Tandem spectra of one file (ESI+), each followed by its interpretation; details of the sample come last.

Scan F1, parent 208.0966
90.055 <7231> = C3H8NO2+
91.055 <10000> = C7H7+ benzyl/tropylium
120.081 <4004> = C8H10N+ loss of C3H4O3
136.076 <496> = C8H10NO+ loss of C3H4O2
148.076 <1400> = C9H10NO+ loss of C2H4O2
162.090 <166>
166.086 <153>
190.086 <6108> = C11H12NO2+ loss of H2O
208.097 <742> = precursor
Call: Likely phenylacetyl-beta-alanine, O=C(O)CCNC(=O)Cc1ccccc1 (C11H13NO3, [M+H]+). Likely class: Carboxylic acids and derivatives. (p = 0.75). It comes off at 4.2 min.
Candidates for C11H13NO3 [M+H]+, with the chance of each: phenylacetyl-beta-alanine, O=C(O)CCNC(=O)Cc1ccccc1, p=0.75; not listed, p=0.25

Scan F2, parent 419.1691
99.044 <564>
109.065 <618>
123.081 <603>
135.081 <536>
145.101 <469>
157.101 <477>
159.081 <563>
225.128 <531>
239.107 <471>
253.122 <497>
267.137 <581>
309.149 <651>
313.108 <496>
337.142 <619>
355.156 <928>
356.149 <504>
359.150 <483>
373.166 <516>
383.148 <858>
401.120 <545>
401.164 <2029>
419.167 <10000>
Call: Neutral losses: CH2O2 to 373.166, C2H4O2 to 359.150, C6H12O6 to 239.107. Fragments with one fitting formula: 157.101 C12H13+, 145.101 C11H13+, 123.081 C8H11O+, 109.065 C7H9O+, 99.044 C5H7O2+. It comes off at 4.2 min.

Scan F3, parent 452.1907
135.081 <1753>
173.096 <2301> = C12H13O+
189.091 <1863> = C12H13O2+
265.122 <2291>
281.117 <2046>
283.134 <2090> = C18H19O3+
311.128 <2305> = C19H19O4+
325.143 <2437> = C20H21O4+
353.138 <3191> = C21H21O5+ loss of CH9NO4
353.176 <2074>
371.110 <1791>
371.149 <4573> = C21H23O6+ loss of CH7NO3
381.133 <2267>
381.171 <2140>
389.163 <4404>
399.140 <5479>
399.182 <3225>
416.171 <1830> = C22H26NO7+ loss of 2 H2O
417.112 <1886>
417.155 <10000> = C22H25O8+ loss of H2O + NH3
434.186 <1913>
435.172 <7104>
Call: Ion formula probably C22H30NO9+. (p = 0.84). It comes off at 4.3 min.

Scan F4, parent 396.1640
227.106 <1929>
229.122 <1926>
241.122 <2244> = C16H17O2+
255.139 <1646> = C17H19O2+
269.117 <1949> = C17H17O3+
271.133 <1857> = C17H19O3+
273.112 <1748> = C16H17O4+
287.128 <2600> = C17H19O4+
297.112 <2151> = C18H17O4+ loss of CH9NO4
297.149 <2915>
315.123 <4761> = C18H19O5+ loss of CH7NO3
315.159 <3069>
325.144 <2407>
333.133 <5186> = C18H21O6+ loss of CH5NO2
343.117 <5156>
343.154 <3892>
361.128 <10000> = C19H21O7+ loss of H2O + NH3
361.165 <5967>
378.157 <2607>
379.138 <8843>
379.177 <2537>
396.167 <3469> = precursor
Call: Likely formula C19H22O8 ([M+NH4]+, ion C19H26NO8+). (p = 0.89). It comes off at 4.3 min.

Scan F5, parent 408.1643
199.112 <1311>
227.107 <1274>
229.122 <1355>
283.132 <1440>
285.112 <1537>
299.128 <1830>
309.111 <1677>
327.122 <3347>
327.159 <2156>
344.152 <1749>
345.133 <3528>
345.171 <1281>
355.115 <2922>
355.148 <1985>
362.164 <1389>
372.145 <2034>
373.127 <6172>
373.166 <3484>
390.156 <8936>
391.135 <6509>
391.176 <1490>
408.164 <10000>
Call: Ion formula probably C20H26NO8+. It comes off at 4.3 min.

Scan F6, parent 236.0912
121.065 <507> = C8H9O+
136.076 <6479> = C8H10NO+
138.091 <720> = C8H12NO+ loss of C4H2O3
139.075 <313>
146.060 <703> = C9H8NO+ loss of C3H6O3
147.068 <684>
148.075 <2527> = C9H10NO+ loss of C3H4O3
160.076 <635> = C10H10NO+ loss of C2H4O3
162.055 <1188> = C9H8NO2+ loss of C3H6O2
162.091 <5107> = C10H12NO+ loss of C2H2O3
164.070 <2715> = C9H10NO2+ loss of C3H4O2
172.076 <374>
175.062 <347>
176.070 <775> = C10H10NO2+ loss of C2H4O2
178.089 <234>
190.086 <10000> = C11H12NO2+ loss of CH2O2
192.065 <2734> = C10H10NO3+ loss of C2H4O
200.070 <942> = C12H10NO2+ loss of 2 H2O
208.096 <2363> = C11H14NO3+ loss of CO
218.081 <2324> = C12H12NO3+ loss of H2O
218.118 <246>
236.091 <9214> = precursor
Call: Likely formula C12H13NO4 ([M+H]+, ion C12H14NO4+). (p = 0.71). It comes off at 4.4 min.
Candidates for C12H13NO4 [M+H]+, with the chance of each: 4-(4-methoxy-2-methylanilino)-4-oxobut-2-enoic acid, COc1ccc(NC(=O)C=CC(=O)O)c(C)c1, p=0.28; not listed, p=0.72

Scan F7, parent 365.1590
135.080 <1996>
171.117 <2080> = C13H15+
173.096 <2467> = C12H13O+
189.091 <2036> = C12H13O2+
199.112 <2764> = C14H15O+
213.127 <3074> = C15H17O+
215.107 <2026> = C14H15O2+
217.122 <2037>
227.106 <2500> = C15H15O2+
241.122 <3560>
255.138 <2854> = C17H19O2+
259.132 <2915>
273.148 <2252>
283.133 <3132> = C18H19O3+ loss of CH6O4
287.127 <2986> = C17H19O4+ loss of C2H6O3
301.144 <4836> = C18H21O4+ loss of CH2O2 + H2O
311.128 <2239> = C19H19O4+ loss of 3 H2O
319.154 <2988> = C18H23O5+ loss of CH2O2
329.138 <4504> = C19H21O5+ loss of 2 H2O
347.111 <2751>
347.150 <6719> = C19H23O6+ loss of H2O
365.160 <10000> = precursor
Call: Likely formula C19H24O7 ([M+H]+, ion C19H25O7+). (p = 0.87). It comes off at 4.5 min.

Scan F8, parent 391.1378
109.065 <1138> = C7H9O+
149.023 <7876> = C8H5O3+
157.101 <991> = C12H13+
159.080 <1000> = C11H11O+
211.112 <1129> = C15H15O+
225.127 <1190> = C16H17O+
227.106 <1143>
239.106 <1017>
239.144 <1066> = C17H19O+
241.123 <1008> = C16H17O2+
267.102 <1141> = C17H15O3+
267.138 <1324> = C18H19O2+
285.149 <1207> = C18H21O3+
309.149 <1234>
327.122 <1097>
327.159 <1381>
345.131 <1381>
355.113 <1054>
355.156 <1893>
373.129 <2361> = C20H21O7+ loss of H2O
373.170 <2930>
391.137 <10000> = precursor
Call: Ion formula C20H23O8+; adduct and structure open. A better scan would help confirm this. (p = 0.97). It comes off at 4.5 min.

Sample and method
Source given for the study: environmental samples
Mass spectrometer: Q Exactive
Preparation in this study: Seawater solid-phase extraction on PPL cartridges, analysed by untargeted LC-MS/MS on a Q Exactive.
Extract: PPL solid-phase extraction
Material: coastal sea water DOM
Project: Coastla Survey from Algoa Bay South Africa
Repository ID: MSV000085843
